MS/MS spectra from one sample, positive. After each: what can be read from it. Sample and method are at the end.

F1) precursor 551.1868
149.0597 100 C9H9O2+
548.3784 14
105.0345 12 C7H5O+
150.0633 11
333.0927 9
193.0867 6 C11H13O3+
431.1664 4
549.3832 3
163.0732 2
-> Ion C30H31O10+, likely [M+H]+ of C30H30O10; structure open. This scan alone may not settle the call. Retention time: 394 s.
Ranked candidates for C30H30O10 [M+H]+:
O=C(OCCOCCOC(=O)c1ccccc1C(=O)OCCOCCOC(=O)c1ccccc1)c1ccccc1 (in silico) (0.19)
none of these (0.81)

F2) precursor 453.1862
453.1859 100 precursor
419.1758 8
371.1639 6
430.1993 6
365.1477 4
331.1508 4
451.2925 4
383.1550 3
175.1128 3 C12H15O+
351.1587 3
-> Ion formula probably C24H30NaO7+. This scan alone may not settle the call. Retention time: 394 s.

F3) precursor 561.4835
561.4818 100
559.3770 61
95.0861 20 C7H11+
405.3690 17 C27H49O2+
543.4695 15
307.2609 14 C20H35O2+
419.3860 13 C28H51O2+
463.3736 12 C29H51O4+
321.2770 9 C21H37O2+
109.1016 8 C8H13+
-> Ion formula probably C36H65O4+. This scan alone may not settle the call. Retention time: 395 s.

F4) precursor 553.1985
553.1989 100 precursor
333.0920 33 C15H18NaO7+
431.1652 19 C21H28NaO8+
551.3181 8
551.6496 6
334.0963 4
432.1672 4
163.0742 3
233.0781 3 C11H14NaO4+
105.0346 2 C7H5O+
-> Ion formula probably C28H34NaO10+. This scan alone may not settle the call. Retention time: 400 s.
Ranked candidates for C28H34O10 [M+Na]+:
bis[2-(2-benzoyloxyethoxy)ethyl] hexanedioate, O=C(CCCCC(=O)OCCOCCOC(=O)c1ccccc1)OCCOCCOC(=O)c1ccccc1 (0.34)
none of these (0.66)

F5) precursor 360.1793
105.0343 100 C7H5O+
163.0754 59 C10H11O2+
160.9910 27
179.0016 20
197.0122 17
215.0222 10
106.0376 7
164.0794 6
319.0489 4
283.0255 3
-> Tentatively Di(propylene glycol) dibenzoate, CC(COCC(C)OC(=O)c1ccccc1)OC(=O)c1ccccc1 (C20H22O5, [M+NH4]+). Likely class: Benzene and substituted derivatives. Retention time: 401 s.
Ranked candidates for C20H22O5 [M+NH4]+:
Di(propylene glycol) dibenzoate, CC(COCC(C)OC(=O)c1ccccc1)OC(=O)c1ccccc1 (0.59)
2-(2-benzoyloxypropoxy)propyl benzoate, CC(COC(=O)c1ccccc1)OCC(C)OC(=O)c1ccccc1 (0.14)
2-(1-benzoyloxypropan-2-yloxy)propyl benzoate, CC(COC(=O)c1ccccc1)OC(C)COC(=O)c1ccccc1 (0.06)
3-(3-benzoyloxypropoxy)propyl benzoate, O=C(OCCCOCCCOC(=O)c1ccccc1)c1ccccc1 (0.04)
none of these (0.17)

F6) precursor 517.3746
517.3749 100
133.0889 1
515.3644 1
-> Ion formula probably C26H54NaO8+. This scan alone may not settle the call. Retention time: 419 s.

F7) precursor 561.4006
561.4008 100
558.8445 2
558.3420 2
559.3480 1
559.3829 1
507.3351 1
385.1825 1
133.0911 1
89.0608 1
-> Ion formula probably C28H58NaO9+. This scan alone may not settle the call. Retention time: 420 s.

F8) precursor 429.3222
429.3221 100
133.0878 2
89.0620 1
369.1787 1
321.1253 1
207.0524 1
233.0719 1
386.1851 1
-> Ion formula probably C24H45O6+. This scan alone may not settle the call. Retention time: 421 s.

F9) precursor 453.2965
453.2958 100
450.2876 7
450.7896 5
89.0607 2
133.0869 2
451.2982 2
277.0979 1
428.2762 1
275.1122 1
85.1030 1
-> Small ions: 89.0607 C4H9O2+, 85.1030 C6H13+. Often a marker: 89.0607 (polyethylene glycol unit); isomers are possible. No formula scored well. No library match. Retention time: 422 s.

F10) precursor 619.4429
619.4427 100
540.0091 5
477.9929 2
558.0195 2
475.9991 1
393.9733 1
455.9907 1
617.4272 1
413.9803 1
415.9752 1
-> Composition C31H64NaO10+; not identified further. Another ion of the same compound would help confirm this. Retention time: 424 s.

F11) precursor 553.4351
133.0876 100 C6H13O3+
89.0616 86 C4H9O2+
177.1136 43 C8H17O4+
85.1032 23 C6H13+
551.3642 12
134.0914 8
127.1494 8 C9H19+
71.0884 8
113.1343 7 C8H17+
221.1382 7 C10H21O5+
-> Ion C29H61O9+, likely [M+H]+ of C29H60O9; structure open. This scan alone may not settle the call. Retention time: 429 s.
Ranked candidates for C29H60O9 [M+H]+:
CCCCCCCCCCCCCOCCOCCOCCOCCOCCOCCOCCOCCO (0.29)
CC(C)CCCCCCCCCCOCCOCCOCCOCCOCCOCCOCCOCCO (0.04)
none of these (0.67)

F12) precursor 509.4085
133.0879 100
89.0617 86
177.1138 49
85.1038 26
71.0878 14
327.2016 13 C14H31O8+
134.0919 8
83.0870 7 C6H11+
507.3309 7
111.1186 6 C8H15+
-> Ion formula probably C27H57O8+. Retention time: 432 s.
Ranked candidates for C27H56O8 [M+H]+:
CCCCCCCCCCCCCOCCOCCOCCOCCOCCOCCOCCO (0.21)
CC(C)CCCCCCCCCCOCCOCCOCCOCCOCCOCCOCCO (0.04)
none of these (0.75)

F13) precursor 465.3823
89.0620 100
133.0879 83
177.1139 28
85.1030 28 C6H13+
71.0876 19
283.1776 12 C12H27O7+
463.3075 11
97.1039 7
239.1502 6 C10H23O6+
450.3633 5
-> Composition C25H53O7+; not identified further. Retention time: 432 s.

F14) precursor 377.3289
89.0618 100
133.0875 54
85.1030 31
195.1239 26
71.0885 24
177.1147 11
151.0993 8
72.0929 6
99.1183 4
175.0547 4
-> Ion C21H45O5+, likely [M+H]+ of C21H44O5; structure open. Much of the strong signal is not assigned to this ion. Retention time: 435 s.

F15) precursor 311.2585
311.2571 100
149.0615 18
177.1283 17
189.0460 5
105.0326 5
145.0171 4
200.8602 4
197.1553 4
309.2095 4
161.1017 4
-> Ranked ion formulas (unconfirmed): C19H35O3+ (score 0.25, explains 37%). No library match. Retention time: 436 s.

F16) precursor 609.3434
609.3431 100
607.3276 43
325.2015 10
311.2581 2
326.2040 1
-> Ion formula probably C34H50NaO8+. Retention time: 438 s.

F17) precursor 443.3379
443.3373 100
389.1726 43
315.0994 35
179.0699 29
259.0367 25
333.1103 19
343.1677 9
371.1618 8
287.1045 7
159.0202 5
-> Composition C23H48NaO6+; not identified further. Another ion of the same compound would help confirm this. Retention time: 440 s.

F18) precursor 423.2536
180.9916 100 C4H6O6P+
162.9811 35 C4H4O5P+
152.9968 23 C3H6O5P+
134.9860 20 C3H4O4P+
199.0023 6
181.9950 5
237.0542 5 C8H14O6P+
-> Tentatively dibutyl 2-dibutoxyphosphorylbutanedioate, CCCCOC(=O)CC(C(=O)OCCCC)P(=O)(OCCCC)OCCCC (C20H39O7P, [M+H]+). Retention time: 440 s.
Ranked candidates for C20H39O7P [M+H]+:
dibutyl 2-dibutoxyphosphorylbutanedioate, CCCCOC(=O)CC(C(=O)OCCCC)P(=O)(OCCCC)OCCCC (0.64)
none of these (0.36)

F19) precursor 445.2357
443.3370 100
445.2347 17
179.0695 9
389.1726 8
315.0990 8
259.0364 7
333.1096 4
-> Ion formula probably C20H39NaO7P+. This scan alone may not settle the call. Much of the strong signal is not assigned to this ion. Retention time: 442 s.

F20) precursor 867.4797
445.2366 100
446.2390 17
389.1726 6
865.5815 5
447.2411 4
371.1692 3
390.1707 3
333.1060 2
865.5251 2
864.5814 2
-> Ion formula probably C40H78NaO14P2+. Retention time: 443 s.

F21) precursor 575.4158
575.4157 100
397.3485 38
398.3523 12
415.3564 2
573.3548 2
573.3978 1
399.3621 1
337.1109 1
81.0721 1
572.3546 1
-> Ion C29H60NaO9+, likely [M+Na]+ of C29H60O9; structure open. Another ion of the same compound would help confirm this. Retention time: 452 s.

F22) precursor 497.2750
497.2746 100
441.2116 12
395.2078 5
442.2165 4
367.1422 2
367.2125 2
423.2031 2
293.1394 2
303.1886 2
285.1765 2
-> Ion formula probably C28H43NaO4P+. Another ion of the same compound would help confirm this. Retention time: 454 s.

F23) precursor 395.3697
159.1187 100 C12H15+
395.3705 94 precursor
145.1027 85 C11H13+
147.1186 63 C11H15+
133.1031 59 C10H13+
173.1339 38 C13H17+
131.0876 35 C10H11+
157.1030 29 C12H13+
107.0866 28 C8H11+
199.1498 26 C15H19+
-> Ion formula probably C29H47+. Retention time: 456 s.
Ranked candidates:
Ikshusterol, CCC(CCC(C)C1CCC2C3C(O)C=C4CC(O)CCC4(C)C3CCC12C)C(C)C as [M+H-2H2O]+ (0.19)
Stigmast-4-ene-3,6-diol, CCC(CCC(C)C1CCC2C3CC(O)C4=CC(O)CCC4(C)C3CCC12C)C(C)C as [M+H-2H2O]+ (0.04)
CCC(CCC(C)C1CCC2C3C=CC4=CC=CCC4(C)C3CCC12C)C(C)C as [M+H]+ (0.04)
none of these (0.73)

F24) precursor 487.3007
375.1743 100 C21H28O4P+
319.1116 69 C17H20O4P+
263.0495 48
376.1778 23
320.1151 13
431.2352 8 C25H36O4P+
264.0521 5
485.3461 5
377.1807 4
-> Tentatively CC(C)(C)c1cc2c(c(C(C)(C)C)c1)OP(=O)(O)Oc1c(cc(C(C)(C)C)cc1C(C)(C)C)C2 (C29H43O4P, [M+H]+). Retention time: 462 s.
Ranked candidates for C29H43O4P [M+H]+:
CC(C)(C)c1cc2c(c(C(C)(C)C)c1)OP(=O)(O)Oc1c(cc(C(C)(C)C)cc1C(C)(C)C)C2 (0.58)
none of these (0.42)

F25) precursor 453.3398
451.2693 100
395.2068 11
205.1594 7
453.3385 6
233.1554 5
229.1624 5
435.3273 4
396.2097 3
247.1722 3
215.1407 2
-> Ion formula probably C30H45O3+. This scan alone may not settle the call. Much of the strong signal is not assigned to this ion. Retention time: 463 s.

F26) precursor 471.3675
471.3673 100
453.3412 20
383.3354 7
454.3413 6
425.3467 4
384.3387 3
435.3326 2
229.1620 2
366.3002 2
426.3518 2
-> Losses from the precursor: NH3 to 454.3413. No formula scored well. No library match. Retention time: 463 s.

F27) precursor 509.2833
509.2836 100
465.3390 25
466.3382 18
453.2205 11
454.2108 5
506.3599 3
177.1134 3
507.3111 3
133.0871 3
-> Ion formula probably C29H43NaO4P+. Another ion of the same compound would help confirm this. Retention time: 464 s.

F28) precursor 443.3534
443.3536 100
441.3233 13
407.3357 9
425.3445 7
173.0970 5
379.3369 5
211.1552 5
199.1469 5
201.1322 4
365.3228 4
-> Ion formula probably C29H47O3+. Retention time: 464 s.

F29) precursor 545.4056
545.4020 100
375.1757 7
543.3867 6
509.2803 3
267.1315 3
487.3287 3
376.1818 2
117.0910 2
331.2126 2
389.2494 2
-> Ion formula probably C28H58NaO8+. Another ion of the same compound would help confirm this. Retention time: 465 s.

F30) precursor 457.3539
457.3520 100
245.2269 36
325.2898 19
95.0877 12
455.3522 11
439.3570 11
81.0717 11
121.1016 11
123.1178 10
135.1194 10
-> Small ions: 123.1178 C9H15+, 81.0717 C6H9+. No formula scored well. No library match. Retention time: 466 s.

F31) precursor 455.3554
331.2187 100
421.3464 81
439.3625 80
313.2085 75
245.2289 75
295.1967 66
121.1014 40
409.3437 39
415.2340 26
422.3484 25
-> Ion formula probably C30H47O3+. Much of the strong signal is not assigned to this ion. Retention time: 468 s.

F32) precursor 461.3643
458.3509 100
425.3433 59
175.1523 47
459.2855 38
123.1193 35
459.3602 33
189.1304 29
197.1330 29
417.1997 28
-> Ion formula probably C29H49O4+. This scan alone may not settle the call. Retention time: 471 s.

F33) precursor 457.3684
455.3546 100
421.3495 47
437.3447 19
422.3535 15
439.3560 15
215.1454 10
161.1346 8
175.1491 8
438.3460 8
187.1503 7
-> Ion formula probably C30H49O3+. This scan alone may not settle the call. Retention time: 475 s.

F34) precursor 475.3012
307.1125 100 C16H20O4P+
251.0501 98
363.1740 69 C20H28O4P+
308.1139 16
472.3741 14
364.1743 11
185.0081 10
473.3315 9
252.0514 9
213.0032 8
-> Ion C28H44O4P+, likely [M+H]+ of C28H43O4P; structure open. Retention time: 477 s.
Ranked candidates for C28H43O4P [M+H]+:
bis(2,4-ditert-butylphenyl) hydrogen phosphate, CC(C)(C)c1ccc(OP(=O)(O)Oc2ccc(C(C)(C)C)cc2C(C)(C)C)c(C(C)(C)C)c1 (0.30)
bis(2,6-ditert-butylphenyl) hydrogen phosphate, CC(C)(C)c1cccc(C(C)(C)C)c1OP(=O)(O)Oc1c(C(C)(C)C)cccc1C(C)(C)C (0.07)
CC(C)(C)CC(C)(C)c1ccc(OP(=O)(O)Oc2ccc(C(C)(C)CC(C)(C)C)cc2)cc1 (0.04)
bis(3,5-ditert-butylphenyl) hydrogen phosphate, CC(C)(C)c1cc(OP(=O)(O)Oc2cc(C(C)(C)C)cc(C(C)(C)C)c2)cc(C(C)(C)C)c1 (0.03)
none of these (0.56)

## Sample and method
Sample origin: Homo sapiens
Instrument: maXis
Treatment: after probiotic supplement
Material: rectal swab
Clinical group: pregnant
Method: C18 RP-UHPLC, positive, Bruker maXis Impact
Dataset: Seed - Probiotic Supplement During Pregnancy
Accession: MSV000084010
